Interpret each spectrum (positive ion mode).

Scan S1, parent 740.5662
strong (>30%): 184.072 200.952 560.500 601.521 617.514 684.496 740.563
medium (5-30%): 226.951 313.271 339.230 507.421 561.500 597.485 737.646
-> Mass differences fit C6H12O6 to 560.500. Eluted at 571 s.

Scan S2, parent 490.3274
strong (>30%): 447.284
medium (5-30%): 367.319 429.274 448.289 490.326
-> Likely the lipid LPE O-18:0 (C23H50NO6P, [M+Na]+). Eluted at 429 s.
Peak formulas, by exact mass: 367.319 = C21H44NaO3+; 429.274 = C21H43NaO5P+; 447.284 = C21H45NaO6P+

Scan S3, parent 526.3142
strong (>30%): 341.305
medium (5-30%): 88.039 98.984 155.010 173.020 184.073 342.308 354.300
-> Tentatively the lipid LPS 18:0 (C24H48NO9P, [M+H]+). Eluted at 417 s.
Peak formulas, by exact mass: 88.039 = C3H6NO2+; 98.984 = H4O4P+; 155.010 = C3H8O5P+; 173.020 = C3H10O6P+; 184.073 = C5H15NO4P+; 341.305 = C21H41O3+; 354.300 = C21H40NO3+

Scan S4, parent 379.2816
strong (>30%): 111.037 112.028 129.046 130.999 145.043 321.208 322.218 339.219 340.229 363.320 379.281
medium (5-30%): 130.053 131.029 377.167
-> Composition C21H40NaO4+; not identified further. This ion alone may not settle the call. Some main peaks are unassigned, so the spectrum may be mixed. Eluted at 478 s.

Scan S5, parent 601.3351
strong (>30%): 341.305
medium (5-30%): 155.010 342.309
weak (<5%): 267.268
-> Likely the lipid LPI 18:0 (C27H53O12P, [M+H]+). Eluted at 414 s.
Peak formulas, by exact mass: 155.010 = C3H8O5P+; 267.268 = C18H35O+; 341.305 = C21H41O3+

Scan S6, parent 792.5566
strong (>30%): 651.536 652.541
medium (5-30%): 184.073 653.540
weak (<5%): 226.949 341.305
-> Composition C45H79NO8P+; not identified further. Eluted at 545 s.

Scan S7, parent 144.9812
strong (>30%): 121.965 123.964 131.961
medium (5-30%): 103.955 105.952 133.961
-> Likely inorganic or metal-containing ion. Eluted at 492 s.

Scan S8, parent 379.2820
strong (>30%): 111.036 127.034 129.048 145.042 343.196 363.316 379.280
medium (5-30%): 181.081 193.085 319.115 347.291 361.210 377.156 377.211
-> Composition C21H40NaO4+; not identified further. This ion alone may not settle the call. Some main peaks are unassigned, so the spectrum may be mixed. Eluted at 480 s.

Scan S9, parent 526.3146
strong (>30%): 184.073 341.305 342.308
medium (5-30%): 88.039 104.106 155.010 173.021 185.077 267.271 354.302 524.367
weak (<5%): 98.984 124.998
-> Tentatively the lipid LPS 18:0 (C24H48NO9P, [M+H]+). Eluted at 432 s.
Peak formulas, by exact mass: 88.039 = C3H6NO2+; 98.984 = H4O4P+; 104.106 = C5H14NO+; 155.010 = C3H8O5P+; 173.021 = C3H10O6P+; 184.073 = C5H15NO4P+; 341.305 = C21H41O3+

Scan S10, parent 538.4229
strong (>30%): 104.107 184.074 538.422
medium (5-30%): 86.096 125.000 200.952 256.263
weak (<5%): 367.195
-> Tentatively the lipid LPC O-20:0 (C28H60NO6P, [M+H]+). Eluted at 477 s.
Peak formulas, by exact mass: 86.096 = C5H12N+; 104.107 = C5H14NO+; 125.000 = C2H6O4P+; 184.074 = C5H15NO4P+; 256.263 = C16H34NO+; 538.422 = C28H61NO6P+ (precursor)

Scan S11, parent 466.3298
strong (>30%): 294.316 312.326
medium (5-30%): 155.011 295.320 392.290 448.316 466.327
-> Composition C23H49NO6P+; not identified further. This ion alone may not settle the call. Eluted at 434 s.

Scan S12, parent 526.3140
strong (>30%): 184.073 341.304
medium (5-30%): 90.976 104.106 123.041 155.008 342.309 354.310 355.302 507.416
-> Likely the lipid LPS 18:0 (C24H48NO9P, [M+H]+). Eluted at 449 s.
Peak formulas, by exact mass: 104.106 = C5H14NO+; 184.073 = C5H15NO4P+; 341.304 = C21H41O3+

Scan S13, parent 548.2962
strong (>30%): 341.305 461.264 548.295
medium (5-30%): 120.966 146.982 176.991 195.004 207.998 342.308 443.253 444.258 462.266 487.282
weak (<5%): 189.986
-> Tentatively the lipid LPS 18:0 (C24H48NO9P, [M+Na]+). Eluted at 416 s.
Peak formulas, by exact mass: 146.982 = C2H5NaO4P+; 176.991 = C3H7NaO5P+; 207.998 = C3H8NNaO6P+; 341.305 = C21H41O3+; 548.295 = C24H48NNaO9P+ (precursor)

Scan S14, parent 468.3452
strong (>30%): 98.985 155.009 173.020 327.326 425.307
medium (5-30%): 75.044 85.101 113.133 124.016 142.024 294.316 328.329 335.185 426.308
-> Tentatively the lipid LPE O-18:0 (C23H50NO6P, [M+H]+). Eluted at 429 s.
Peak formulas, by exact mass: 75.044 = C3H7O2+; 85.101 = C6H13+; 98.985 = H4O4P+; 113.133 = C8H17+; 124.016 = C2H7NO3P+; 155.009 = C3H8O5P+; 173.020 = C3H10O6P+

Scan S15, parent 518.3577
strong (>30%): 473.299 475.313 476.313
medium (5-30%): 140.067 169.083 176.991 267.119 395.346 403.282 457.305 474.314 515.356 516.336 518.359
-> Tentatively the lipid LPE O-20:0 (C25H54NO6P, [M+Na]+). This ion alone may not settle the call. Eluted at 471 s.
Peak formulas, by exact mass: 140.067 = C5H11NNaO2+; 169.083 = C7H14NaO3+; 176.991 = C3H7NaO5P+; 457.305 = C23H47NaO5P+; 473.299 = C23H47NaO6P+; 475.313 = C23H49NaO6P+; 518.359 = C25H54NNaO6P+ (precursor)

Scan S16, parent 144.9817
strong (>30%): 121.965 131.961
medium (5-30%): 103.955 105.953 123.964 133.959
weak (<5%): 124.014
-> Likely inorganic or metal-containing ion. Eluted at 431 s.

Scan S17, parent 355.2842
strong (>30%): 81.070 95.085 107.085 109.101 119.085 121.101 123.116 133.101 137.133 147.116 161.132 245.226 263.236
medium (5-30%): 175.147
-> Likely formula C21H38O4 ([M+H]+, ion C21H39O4+). Eluted at 452 s.
Peak formulas, by exact mass: 81.070 = C6H9+; 95.085 = C7H11+; 107.085 = C8H11+; 109.101 = C8H13+; 119.085 = C9H11+; 121.101 = C9H13+; 123.116 = C9H15+; 133.101 = C10H13+; 137.133 = C10H17+; 147.116 = C11H15+; 161.132 = C12H17+; 175.147 = C13H19+; 245.226 = C18H29+; 263.236 = C18H31O+

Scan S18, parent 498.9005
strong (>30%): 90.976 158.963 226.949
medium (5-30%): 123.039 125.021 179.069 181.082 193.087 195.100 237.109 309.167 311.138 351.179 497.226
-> Reads as salt cluster ion (C7H7O14Na8+). Eluted at 579 s.

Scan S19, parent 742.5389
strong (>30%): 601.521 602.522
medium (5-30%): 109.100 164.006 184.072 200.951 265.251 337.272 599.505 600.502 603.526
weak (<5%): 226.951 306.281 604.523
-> Composition C41H77NO8P+; not identified further. This scan alone may not settle the call. Eluted at 495 s.

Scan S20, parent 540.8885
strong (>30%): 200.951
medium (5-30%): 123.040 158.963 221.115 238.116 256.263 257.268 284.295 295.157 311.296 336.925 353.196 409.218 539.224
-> Likely inorganic or metal-containing ion. This scan alone may not settle the call. Eluted at 585 s.

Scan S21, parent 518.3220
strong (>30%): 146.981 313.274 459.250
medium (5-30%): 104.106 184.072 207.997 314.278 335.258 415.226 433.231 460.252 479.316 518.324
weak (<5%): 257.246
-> Tentatively the lipid LPC 16:0 (C24H50NO7P, [M+Na]+). Eluted at 380 s.
Peak formulas, by exact mass: 104.106 = C5H14NO+; 146.981 = C2H5NaO4P+; 207.997 = C3H8NNaO6P+; 257.246 = C16H33O2+; 313.274 = C19H37O3+; 433.231 = C19H39NaO7P+; 518.324 = C24H50NNaO7P+ (precursor)

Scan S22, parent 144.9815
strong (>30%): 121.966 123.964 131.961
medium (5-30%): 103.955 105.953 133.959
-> Likely inorganic or metal-containing ion. Eluted at 460 s.

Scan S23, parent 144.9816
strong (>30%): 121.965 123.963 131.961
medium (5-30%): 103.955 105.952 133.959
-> Likely inorganic or metal-containing ion. Eluted at 556 s.

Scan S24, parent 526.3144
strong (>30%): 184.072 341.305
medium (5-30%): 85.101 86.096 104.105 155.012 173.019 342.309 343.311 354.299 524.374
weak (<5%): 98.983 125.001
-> Tentatively the lipid LPS 18:0 (C24H48NO9P, [M+H]+). Eluted at 435 s.
Peak formulas, by exact mass: 85.101 = C6H13+; 86.096 = C5H12N+; 98.983 = H4O4P+; 173.019 = C3H10O6P+; 184.072 = C5H15NO4P+; 341.305 = C21H41O3+; 354.299 = C21H40NO3+

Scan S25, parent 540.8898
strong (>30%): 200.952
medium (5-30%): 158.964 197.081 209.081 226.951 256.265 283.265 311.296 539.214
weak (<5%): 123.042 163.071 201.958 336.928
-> Likely inorganic or metal-containing ion. Eluted at 590 s.

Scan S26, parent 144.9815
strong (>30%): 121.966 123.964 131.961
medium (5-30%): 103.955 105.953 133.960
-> Likely inorganic or metal-containing ion. Eluted at 524 s.

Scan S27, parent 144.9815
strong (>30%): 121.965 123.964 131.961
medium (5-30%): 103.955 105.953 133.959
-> Likely inorganic or metal-containing ion. Eluted at 586 s.

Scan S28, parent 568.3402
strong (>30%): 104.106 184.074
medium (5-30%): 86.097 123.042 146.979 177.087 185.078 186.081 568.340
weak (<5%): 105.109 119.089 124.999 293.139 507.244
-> Likely the lipid LPC 22:6 (C30H50NO7P, [M+H]+). This scan alone may not settle the call. Eluted at 378 s.
Peak formulas, by exact mass: 124.999 = C2H6O4P+; 184.074 = C5H15NO4P+; 568.340 = C30H51NO7P+ (precursor)

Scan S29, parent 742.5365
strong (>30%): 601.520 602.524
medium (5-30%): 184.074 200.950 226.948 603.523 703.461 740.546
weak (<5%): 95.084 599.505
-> Composition C41H77NO8P+; not identified further. Likely class: Glycerophospholipids. This scan alone may not settle the call. Eluted at 531 s.
Peak formulas, by exact mass: 95.084 = C7H11+

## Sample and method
Source: Mus musculus
Instrument: maXis
Preparation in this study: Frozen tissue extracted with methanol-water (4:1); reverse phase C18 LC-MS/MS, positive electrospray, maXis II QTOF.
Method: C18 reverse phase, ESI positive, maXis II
Extract: methanol-water (4:1)
Latitude and longitude as deposited: 32.88 N, 117.23 W
Sex: male
Treatment: gavage of labeled Tyr-CA
Medium: protein restricted
Material: small intestine
Project: Isotopically Labeled Bile Acid Gavage Experiment
MassIVE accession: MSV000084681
